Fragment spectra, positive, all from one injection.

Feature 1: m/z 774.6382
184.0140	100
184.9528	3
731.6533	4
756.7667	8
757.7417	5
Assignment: Ion formula probably C44H89NO7P+. This scan alone may not settle the call. It comes off at 75.0 min.

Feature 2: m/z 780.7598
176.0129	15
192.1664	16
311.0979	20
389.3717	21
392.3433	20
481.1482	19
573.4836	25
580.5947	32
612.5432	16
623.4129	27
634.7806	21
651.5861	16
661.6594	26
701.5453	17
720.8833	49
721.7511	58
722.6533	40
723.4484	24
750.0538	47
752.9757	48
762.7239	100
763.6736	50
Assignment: Ion formula probably C53H98NO2+. It comes off at 76.0 min.

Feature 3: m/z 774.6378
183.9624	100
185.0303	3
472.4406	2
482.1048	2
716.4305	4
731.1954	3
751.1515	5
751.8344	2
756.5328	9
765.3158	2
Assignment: Composition C44H89NO7P+; not identified further. This scan alone may not settle the call. It comes off at 76.1 min.

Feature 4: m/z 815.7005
184.0979	100
395.0746	5
499.0017	6
571.3101	6
573.7278	8
601.6262	5	C42H81O+
603.5399	6
649.2378	5
753.9713	7
756.1240	4
757.2200	10
759.9833	5
773.8928	4
777.9529	4
781.0243	7
785.6421	4
790.1243	5
790.9019	6
793.8643	6
797.0259	5
797.8568	72
798.6448	10
Assignment: Tentatively the lipid SM 42:1;O2 (C47H95N2O6P, [M+H]+). It comes off at 75.9 min.

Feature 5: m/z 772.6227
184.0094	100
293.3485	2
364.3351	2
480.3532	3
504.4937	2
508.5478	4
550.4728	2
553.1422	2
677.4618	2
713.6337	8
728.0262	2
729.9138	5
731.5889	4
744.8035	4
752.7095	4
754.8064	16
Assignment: Ion formula probably C44H87NO7P+. It comes off at 75.9 min.

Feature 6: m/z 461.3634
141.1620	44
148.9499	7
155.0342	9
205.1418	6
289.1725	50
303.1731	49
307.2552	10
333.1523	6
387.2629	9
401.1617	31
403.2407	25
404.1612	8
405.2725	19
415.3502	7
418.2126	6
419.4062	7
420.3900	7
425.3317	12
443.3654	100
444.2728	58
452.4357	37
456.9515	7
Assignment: Ion formula probably C29H49O4+. This scan alone may not settle the call. Some main peaks are unassigned, so the spectrum may be mixed. It comes off at 75.4 min.

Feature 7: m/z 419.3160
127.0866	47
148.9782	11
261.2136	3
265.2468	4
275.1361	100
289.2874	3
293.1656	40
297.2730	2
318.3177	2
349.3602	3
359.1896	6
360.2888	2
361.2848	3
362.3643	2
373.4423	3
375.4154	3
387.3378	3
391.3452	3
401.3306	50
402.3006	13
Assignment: Ion formula probably C26H43O4+. This scan alone may not settle the call. Some main peaks are unassigned, so the spectrum may be mixed. It comes off at 75.2 min.

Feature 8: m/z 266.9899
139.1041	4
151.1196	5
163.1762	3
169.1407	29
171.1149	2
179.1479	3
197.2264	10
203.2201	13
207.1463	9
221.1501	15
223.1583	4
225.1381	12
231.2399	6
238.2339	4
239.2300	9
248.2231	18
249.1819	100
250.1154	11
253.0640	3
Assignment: Likely inorganic or metal-containing ion. This scan alone may not settle the call. It comes off at 75.6 min.

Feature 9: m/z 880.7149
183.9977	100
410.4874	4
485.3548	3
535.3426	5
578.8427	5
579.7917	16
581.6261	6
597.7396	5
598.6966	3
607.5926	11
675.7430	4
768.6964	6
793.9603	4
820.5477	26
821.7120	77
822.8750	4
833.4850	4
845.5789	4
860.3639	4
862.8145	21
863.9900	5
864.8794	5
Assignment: Ion formula probably C52H99NO7P+. This ion alone may not settle the call. It comes off at 75.4 min.

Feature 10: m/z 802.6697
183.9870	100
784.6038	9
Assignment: Ion formula probably C46H93NO7P+. It comes off at 76.1 min.

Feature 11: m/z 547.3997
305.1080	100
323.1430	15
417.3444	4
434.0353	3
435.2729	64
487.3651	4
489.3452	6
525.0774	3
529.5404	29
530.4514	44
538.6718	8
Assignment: Composition C33H55O6+; not identified further. This scan alone may not settle the call. Some main peaks are unassigned, so the spectrum may be mixed. It comes off at 75.4 min.

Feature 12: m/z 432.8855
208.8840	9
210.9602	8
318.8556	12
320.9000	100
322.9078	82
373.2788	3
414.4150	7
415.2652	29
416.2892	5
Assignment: Likely inorganic or metal-containing ion. This scan alone may not settle the call. It comes off at 75.7 min.

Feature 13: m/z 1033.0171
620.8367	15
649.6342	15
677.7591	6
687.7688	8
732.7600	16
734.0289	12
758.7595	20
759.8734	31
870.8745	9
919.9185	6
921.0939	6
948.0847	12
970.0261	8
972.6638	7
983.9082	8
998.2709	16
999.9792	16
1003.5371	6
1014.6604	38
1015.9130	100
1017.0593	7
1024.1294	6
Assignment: Ion formula probably C67H132NO5+. The selected precursor is its M+2 isotope peak. It comes off at 75.3 min.

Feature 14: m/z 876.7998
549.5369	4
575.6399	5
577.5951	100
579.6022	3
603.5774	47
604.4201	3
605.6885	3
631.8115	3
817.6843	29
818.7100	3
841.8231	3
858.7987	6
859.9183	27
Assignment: Ion formula probably C55H106NO6+. It comes off at 75.7 min.

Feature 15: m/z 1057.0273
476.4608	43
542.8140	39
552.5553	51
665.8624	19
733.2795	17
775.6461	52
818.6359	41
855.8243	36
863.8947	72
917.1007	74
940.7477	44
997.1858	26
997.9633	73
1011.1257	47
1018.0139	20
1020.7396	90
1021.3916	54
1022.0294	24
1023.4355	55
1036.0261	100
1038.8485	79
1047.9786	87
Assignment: Ion formula probably C69H134NO5+. This scan alone may not settle the call. It comes off at 75.3 min.

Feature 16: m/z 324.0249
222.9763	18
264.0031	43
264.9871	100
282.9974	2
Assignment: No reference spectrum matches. Ranked ion formulas (unconfirmed): C8H16KNO8P+ 0.12. Precursor loses C2H4O2 to 264.0031. It comes off at 76.0 min.

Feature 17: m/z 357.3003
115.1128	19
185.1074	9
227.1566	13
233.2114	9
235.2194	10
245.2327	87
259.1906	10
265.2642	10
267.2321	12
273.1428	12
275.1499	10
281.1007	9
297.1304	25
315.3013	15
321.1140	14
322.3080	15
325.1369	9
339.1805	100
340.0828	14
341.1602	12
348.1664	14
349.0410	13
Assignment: Ion formula probably C21H41O4+. It comes off at 75.8 min.

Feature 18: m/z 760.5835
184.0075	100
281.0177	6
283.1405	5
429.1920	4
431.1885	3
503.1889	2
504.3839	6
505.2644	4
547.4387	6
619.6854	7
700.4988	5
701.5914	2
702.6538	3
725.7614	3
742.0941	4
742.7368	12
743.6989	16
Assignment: Ion formula probably C42H83NO8P+. Class: Glycerophospholipids. It comes off at 75.3 min.

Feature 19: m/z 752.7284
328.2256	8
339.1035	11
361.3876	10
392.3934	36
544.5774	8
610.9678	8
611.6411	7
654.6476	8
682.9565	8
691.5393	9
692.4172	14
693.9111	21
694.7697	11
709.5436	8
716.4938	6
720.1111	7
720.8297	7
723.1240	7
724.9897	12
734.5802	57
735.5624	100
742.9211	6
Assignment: Ion formula probably C51H94NO2+. It comes off at 75.1 min.

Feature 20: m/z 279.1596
95.0854	26	C7H11+
109.0650	10	C7H9O+
109.1014	24	C8H13+
116.9684	9
119.0850	9	C9H11+
121.1013	11	C9H13+
123.0810	10	C8H11O+
123.1166	16	C9H15+
133.1013	10	C10H13+
135.1173	18	C10H15+
137.1327	12	C10H17+
149.0235	100	C8H5O3+
149.1320	15	C11H17+
161.1343	10
165.1117	9	C7H17O4+
205.1209	10
205.9743	13
223.9728	9
261.1243	9
261.1606	19
261.2207	22
261.2592	10
Assignment: C16H23O4+; most likely C16H22O4 as [M+H]+. No structure assigned. Class: Benzene and substituted derivatives. It comes off at 75.5 min.
Candidates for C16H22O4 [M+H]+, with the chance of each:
- Dibutyl phthalate, CCCCOC(=O)c1ccccc1C(=O)OCCCC: 0.10
- Diisobutyl phthalate, CC(C)COC(=O)c1ccccc1C(=O)OCC(C)C: 0.03
- none of these: 0.87

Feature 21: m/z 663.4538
439.2030	14	C26H32O4P+
495.2654	100	C30H40O4P+
551.3279	72	C34H48O4P+
607.3901	19	C38H56O4P+
Assignment: Likely Tris(2,4-di-tert-butylphenyl)phosphate, CC(C)(C)c1ccc(OP(=O)(Oc2ccc(C(C)(C)C)cc2C(C)(C)C)Oc2ccc(C(C)(C)C)cc2C(C)(C)C)c(C(C)(C)C)c1 (C42H63O4P, [M+H]+). Class: Organic phosphoric acids and derivatives. It comes off at 75.5 min.
Candidates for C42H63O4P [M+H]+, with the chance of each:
- Tris(2,4-di-tert-butylphenyl)phosphate, CC(C)(C)c1ccc(OP(=O)(Oc2ccc(C(C)(C)C)cc2C(C)(C)C)Oc2ccc(C(C)(C)C)cc2C(C)(C)C)c(C(C)(C)C)c1: 0.80
- tris(3,5-ditert-butylphenyl) phosphate, CC(C)(C)c1cc(OP(=O)(Oc2cc(C(C)(C)C)cc(C(C)(C)C)c2)Oc2cc(C(C)(C)C)cc(C(C)(C)C)c2)cc(C(C)(C)C)c1: 0.04
- none of these: 0.16

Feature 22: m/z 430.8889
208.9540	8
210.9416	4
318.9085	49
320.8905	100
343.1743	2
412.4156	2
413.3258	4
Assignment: Likely inorganic or metal-containing ion. This scan alone may not settle the call. It comes off at 75.2 min.

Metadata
Species: Homo sapiens
MS platform: LTQ Orbitrap Velos
Method: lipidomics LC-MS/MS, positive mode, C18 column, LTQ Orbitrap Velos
Time: 12 h
Treatment: mock infection
Strain: Calu-3
Extract: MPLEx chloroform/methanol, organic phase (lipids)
Material: cultured lung cells, lipid extract
Dataset: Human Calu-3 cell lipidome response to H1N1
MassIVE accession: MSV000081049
